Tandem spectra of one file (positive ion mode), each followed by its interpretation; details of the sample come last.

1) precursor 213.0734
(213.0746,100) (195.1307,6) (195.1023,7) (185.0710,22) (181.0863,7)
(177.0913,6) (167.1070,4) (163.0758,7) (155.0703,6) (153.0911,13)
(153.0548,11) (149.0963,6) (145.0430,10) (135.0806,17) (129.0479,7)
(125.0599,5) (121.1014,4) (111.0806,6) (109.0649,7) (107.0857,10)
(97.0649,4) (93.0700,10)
Ion formula probably C8H14NaO5+. The call may need more than this one scan. Eluted at 272 s.

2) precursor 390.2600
(345.2025,84)[C16H29N2O6+ (C2H7N lost)] (327.1918,1) (313.1759,6)[C15H25N2O5+ (C3H11NO lost)] (228.1233,85)[C11H18NO4+] (200.1282,6)[C10H18NO3+]
(196.0971,30)[C10H14NO3+] (178.0865,100)[C10H12NO2+] (152.1071,15)[C9H14NO+] (150.0915,37)[C9H12NO+] (118.0865,5)[C5H12NO2+]
(101.0598,34)[C5H9O2+] (86.0602,58)[C4H8NO+]
Ion formula probably C18H36N3O6+. This ion alone may not settle the call. Eluted at 267 s.

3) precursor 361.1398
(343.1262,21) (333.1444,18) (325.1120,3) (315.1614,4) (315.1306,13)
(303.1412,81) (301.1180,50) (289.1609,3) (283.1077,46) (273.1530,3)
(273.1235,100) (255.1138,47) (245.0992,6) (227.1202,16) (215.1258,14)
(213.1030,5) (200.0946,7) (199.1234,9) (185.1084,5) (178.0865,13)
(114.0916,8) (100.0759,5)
Neutral losses: CO to 333.1444, C2H4O2 to 301.1180. By mass alone: 114.0916 C6H12NO+, 100.0759 C5H10NO+. Eluted at 266 s.

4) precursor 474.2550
(447.3462,3) (347.1118,2) (331.9182,1) (297.9662,2) (278.3043,2)
(273.1132,2) (235.1179,2) (207.1220,2) (205.1067,2) (191.0913,2)
(177.1122,2) (161.0808,12)[C7H13O4+] (147.1016,2) (147.0655,2) (133.0862,18)[C6H13O3+]
(131.0703,3) (117.0547,100)[C5H9O3+] (113.0600,6)[C6H9O2+] (103.0755,3) (103.0391,47)[C4H7O3+]
(89.0599,21)[C4H9O2+] (87.0444,11)[C4H7O2+]
[M+NH4]+ of C19H36O12, probably COC(=O)COCCOCCOCCOCCOCCOCCOCCOCC(=O)O. Eluted at 282 s.
Structure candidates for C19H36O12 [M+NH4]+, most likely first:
- COC(=O)COCCOCCOCCOCCOCCOCCOCCOCC(=O)O: 72%
- other: 28%

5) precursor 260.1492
(260.1523,26)[precursor] (228.1236,66)[C11H18NO4+ (CH4O lost)] (228.1022,100) (200.1282,9)[C10H18NO3+ (C2H4O2 lost)] (200.1072,12)
(200.0379,8) (198.1492,21)[C11H20NO2+ (CH2O3 lost)] (196.0970,69)[C10H14NO3+ (C2H8O2 lost)] (185.0837,8) (178.0865,75)[C10H12NO2+ (C2H10O3 lost)]
(168.1020,11)[C9H14NO2+ (C3H8O3 lost)] (161.0810,11)[C7H13O4+ (C5H9NO lost)] (152.1070,16)[C9H14NO+] (150.0916,40)[C9H12NO+] (143.0704,9)[C7H11O3+]
(129.0547,24)[C6H9O3+] (118.0864,10)[C5H12NO2+] (115.0755,31)[C6H11O2+] (111.0443,20)[C6H7O2+] (101.0599,38)[C5H9O2+]
(100.0758,48)[C5H10NO+] (86.0602,66)[C4H8NO+]
C12H22NO5+; most likely C12H21NO5 as [M+H]+. No structure assigned. Eluted at 289 s.
Structure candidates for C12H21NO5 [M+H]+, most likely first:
- O=C(O)CCCCCCC(=O)NCCCC(=O)O (in silico): 13%
- other: 87%

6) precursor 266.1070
(266.1070,58)[precursor] (248.0966,15)[C11H14N5S+ (H2O lost)] (231.0701,8)[C11H11N4S+ (H2O + NH3 lost)] (205.0548,1) (194.0497,2)
(182.0497,100)[C6H8N5S+ (C5H8O lost)] (165.0231,2) (145.0862,1) (134.0463,3)
[M+H]+ of C11H15N5OS, probably CSc1nc(NCC=C(C)CO)c2[nH]cnc2n1. Eluted at 281 s.
Structure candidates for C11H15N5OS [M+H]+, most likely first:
- CSc1nc(NCC=C(C)CO)c2[nH]cnc2n1: 80%
- other: 20%

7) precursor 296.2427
(278.1387,3) (278.1035,2) (264.1235,2) (251.1855,18)[C12H27O5+ (C2H7N lost)] (250.2174,2)
(209.1656,4) (175.1330,4) (175.0965,2) (135.0654,3) (131.0705,2)
(117.0911,16)[C6H13O2+] (117.0548,100)[C5H9O3+] (103.0754,4) (100.1121,2) (99.0805,2)
(87.0442,15)[C4H7O2+]
Tentatively CCOCC(C)OCC(C)OCC(C)OCC(C)O (C14H30O5, [M+NH4]+). A better scan would help confirm this. Eluted at 282 s.
Structure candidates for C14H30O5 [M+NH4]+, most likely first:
- CCOCC(C)OCC(C)OCC(C)OCC(C)O: 53%
- 2-[2-[2-(2-ethoxypropoxy)propoxy]propoxy]propan-1-ol, CCOC(C)COC(C)COC(C)COC(C)CO: 4%
- other: 43%

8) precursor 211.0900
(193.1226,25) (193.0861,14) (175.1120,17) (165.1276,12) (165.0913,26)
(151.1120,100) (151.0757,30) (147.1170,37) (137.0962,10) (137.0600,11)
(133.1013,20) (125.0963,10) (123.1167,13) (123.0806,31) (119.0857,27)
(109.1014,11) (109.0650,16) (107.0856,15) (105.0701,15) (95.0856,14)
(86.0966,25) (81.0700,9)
By mass alone: 151.1120 C10H15O+, 147.1170 C11H15+, 137.0962 C9H13O+, 133.1013 C10H13+, 125.0963 C8H13O+, 123.1167 C9H15+, 123.0806 C8H11O+, 119.0857 C9H11+, 109.1014 C8H13+, 109.0650 C7H9O+, 107.0856 C8H11+, 105.0701 C8H9+, 95.0856 C7H11+, 86.0966 C5H12N+, 81.0700 C6H9+. Eluted at 278 s.

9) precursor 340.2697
(322.1647,2) (322.1297,6) (308.1140,4) (299.1285,5) (295.2113,81)[C14H31O6+ (C2H7N lost)]
(294.1371,3) (271.1327,4) (262.1078,3) (237.1698,10)[C11H25O5+] (219.1594,10)
(179.1282,11)[C8H19O4+] (175.1331,9)[C9H19O3+] (161.1175,39)[C8H17O3+] (145.0861,3) (121.0861,3)
(117.0912,36)[C6H13O2+] (117.0548,4)[C5H9O3+] (115.0754,8)[C6H11O2+] (103.0755,100)[C5H11O2+] (103.0391,22)[C4H7O3+]
(101.0600,8)[C5H9O2+] (87.0443,23)[C4H7O2+]
Ion formula probably C16H38NO6+. Eluted at 287 s.

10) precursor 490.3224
(473.2965,5)[C21H45O11+ (NH3 lost)] (447.3461,1) (445.2741,5) (415.2540,10)[C18H39O10+ (C3H9NO lost)] (371.2306,2)
(327.2011,1) (310.1844,1) (283.1745,2) (221.1390,2) (183.1216,1)
(182.1180,3) (177.1124,17)[C8H17O4+] (175.0973,2) (147.1014,1) (133.0861,68)[C6H13O3+]
(131.0707,4) (107.0708,2) (103.0755,3) (100.0393,1) (89.0599,100)[C4H9O2+]
(87.0442,11)[C4H7O2+] (86.0603,4)
[M+NH4]+ of C21H44O11, probably COCCOCCOCCOCCOCCOCCOCCOCCOCCOCCO. Eluted at 265 s.
Structure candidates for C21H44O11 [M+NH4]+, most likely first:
- COCCOCCOCCOCCOCCOCCOCCOCCOCCOCCO: 72%
- other: 28%

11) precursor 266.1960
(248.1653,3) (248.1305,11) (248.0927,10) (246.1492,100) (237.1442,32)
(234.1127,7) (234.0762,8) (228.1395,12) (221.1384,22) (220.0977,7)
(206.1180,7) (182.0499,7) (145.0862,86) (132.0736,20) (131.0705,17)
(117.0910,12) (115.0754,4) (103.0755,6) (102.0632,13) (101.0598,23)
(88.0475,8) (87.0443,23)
Neutral losses: C2H7N to 221.1384. By mass alone: 117.0910 C6H13O2+, 103.0755 C5H11O2+. Eluted at 278 s.

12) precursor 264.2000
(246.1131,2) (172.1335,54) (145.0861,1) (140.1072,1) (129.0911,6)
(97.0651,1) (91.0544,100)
Tentative formulas, best first: C13H30NO2S+, score 0.27. Eluted at 281 s.

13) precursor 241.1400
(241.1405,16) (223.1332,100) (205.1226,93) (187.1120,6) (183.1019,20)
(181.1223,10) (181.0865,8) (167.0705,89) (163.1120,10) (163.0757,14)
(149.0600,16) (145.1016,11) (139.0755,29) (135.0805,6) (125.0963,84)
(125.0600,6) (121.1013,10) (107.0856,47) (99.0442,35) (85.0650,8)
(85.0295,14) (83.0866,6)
By mass alone: 85.0650 C5H9O+. Eluted at 280 s.

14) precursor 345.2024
(345.2013,7)[precursor] (327.1921,3) (313.1755,60)[C15H25N2O5+ (CH4O lost)] (281.1495,58)[C14H21N2O4+ (C2H8O2 lost)] (231.1707,4)[C11H23N2O3+]
(214.1441,13)[C11H20NO3+] (200.1283,7)[C10H18NO3+] (199.1443,9)[C10H19N2O2+] (182.1178,100)[C10H16NO2+] (115.0391,27)[C5H7O3+]
(112.0393,2) (100.1122,13)[C6H14N+] (100.0394,52)[C4H6NO2+] (87.0442,3) (83.0857,17)[C6H11+]
[M+H]+ of C16H28N2O6, probably COC(=O)CCC(=O)NCCCCCCNC(=O)CCC(=O)OC. Eluted at 285 s.
Structure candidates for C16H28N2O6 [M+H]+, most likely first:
- COC(=O)CCC(=O)NCCCCCCNC(=O)CCC(=O)OC: 71%
- other: 29%

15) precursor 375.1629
(375.1618,100)[precursor] (357.1507,4) (317.1573,12)[C13H26NaO7+ (C2H2O2 lost)] (289.1251,1)[C11H22NaO7+ (C4H6O2 lost)] (215.1258,6)[C9H20NaO4+]
(213.0910,1)
C15H28NaO9+; most likely C15H28O9 as [M+Na]+. No structure assigned. Eluted at 265 s.
Structure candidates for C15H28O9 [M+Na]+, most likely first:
- COC1C(COC(C)C)OC(OCC(=O)O)C(OCCO)C1OC: 40%
- other: 60%

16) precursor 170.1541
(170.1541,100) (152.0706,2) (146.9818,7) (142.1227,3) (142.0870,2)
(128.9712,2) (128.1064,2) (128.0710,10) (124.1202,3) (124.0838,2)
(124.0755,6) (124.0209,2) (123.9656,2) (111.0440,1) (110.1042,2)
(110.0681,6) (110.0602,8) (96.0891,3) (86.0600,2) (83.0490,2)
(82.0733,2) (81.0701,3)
Composition C10H20NO+; not identified further. Possibly formed in the source. Eluted at 288 s.

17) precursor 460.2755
(447.3459,3) (443.2450,6) (361.1303,1) (249.1338,2) (182.1189,1)
(177.1122,8)[C8H17O4+] (169.0856,1) (161.0814,13)[C7H13O4+] (133.0861,33)[C6H13O3+] (131.0709,1)
(117.0548,100)[C5H9O3+] (103.0756,1) (89.0599,51)[C4H9O2+] (87.0442,5)[C4H7O2+]
[M+NH4]+ of C19H38O11, probably COC(=O)COCCOCCOCCOCCOCCOCCOCCOCCO. Likely class: Carboxylic acids and derivatives. Eluted at 275 s.
Structure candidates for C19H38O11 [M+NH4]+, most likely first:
- COC(=O)COCCOCCOCCOCCOCCOCCOCCOCCO: 74%
- O=C(O)CCOCCOCCOCCOCCOCCOCCOCCOCCO: 5%
- other: 21%

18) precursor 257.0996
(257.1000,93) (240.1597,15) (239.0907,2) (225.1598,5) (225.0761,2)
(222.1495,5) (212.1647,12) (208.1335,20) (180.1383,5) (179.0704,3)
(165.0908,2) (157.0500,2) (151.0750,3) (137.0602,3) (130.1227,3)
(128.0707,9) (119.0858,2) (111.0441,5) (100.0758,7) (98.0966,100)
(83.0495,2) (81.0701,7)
By mass alone: 128.0707 C6H10NO2+, 100.0758 C5H10NO+, 98.0966 C6H12N+, 81.0701 C6H9+. Eluted at 263 s.

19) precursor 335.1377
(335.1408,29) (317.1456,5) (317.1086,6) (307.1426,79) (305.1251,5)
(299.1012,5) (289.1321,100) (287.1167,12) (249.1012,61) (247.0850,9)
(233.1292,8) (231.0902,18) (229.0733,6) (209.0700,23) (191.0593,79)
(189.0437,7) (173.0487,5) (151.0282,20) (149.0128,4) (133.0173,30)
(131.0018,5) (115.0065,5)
Likely metal adduct ion. Eluted at 273 s.

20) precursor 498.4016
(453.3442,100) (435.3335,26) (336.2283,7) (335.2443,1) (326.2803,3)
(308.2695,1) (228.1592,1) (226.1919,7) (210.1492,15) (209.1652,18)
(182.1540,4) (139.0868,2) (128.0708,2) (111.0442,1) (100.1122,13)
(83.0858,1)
Neutral losses: C2H7N to 453.3442. By mass alone: 100.1122 C6H14N+. Eluted at 279 s.

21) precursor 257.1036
(257.1031,100)[precursor] (214.0977,21)[C12H12N3O+ (HNCO lost)] (186.1028,36)[C11H12N3+ (C2HNO2 lost)] (182.1542,1) (179.0706,1)
(171.0792,1) (159.1494,1) (159.0918,1) (142.1228,1) (141.1149,1)
(100.1121,1)
[M+H]+ of C13H12N4O2, probably Lumiflavin, Cc1cc2nc3c(O)nc(=O)nc-3n(C)c2cc1C. Eluted at 269 s.
Structure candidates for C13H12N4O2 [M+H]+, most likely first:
- Lumiflavin, Cc1cc2nc3c(O)nc(=O)nc-3n(C)c2cc1C: 82%
- other: 18%

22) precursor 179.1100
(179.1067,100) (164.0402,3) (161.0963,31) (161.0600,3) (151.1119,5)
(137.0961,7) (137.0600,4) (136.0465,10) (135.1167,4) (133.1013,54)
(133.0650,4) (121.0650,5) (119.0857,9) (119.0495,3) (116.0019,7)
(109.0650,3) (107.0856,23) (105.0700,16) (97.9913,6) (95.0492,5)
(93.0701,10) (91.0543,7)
No confident match or formula. Eluted at 271 s.

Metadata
Species: Pseudo-nitzschia subpacifica
MS platform: Q-Exactive
Sample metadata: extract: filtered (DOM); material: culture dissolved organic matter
Data set: Pseudonitzschia Metabolomes
Keywords: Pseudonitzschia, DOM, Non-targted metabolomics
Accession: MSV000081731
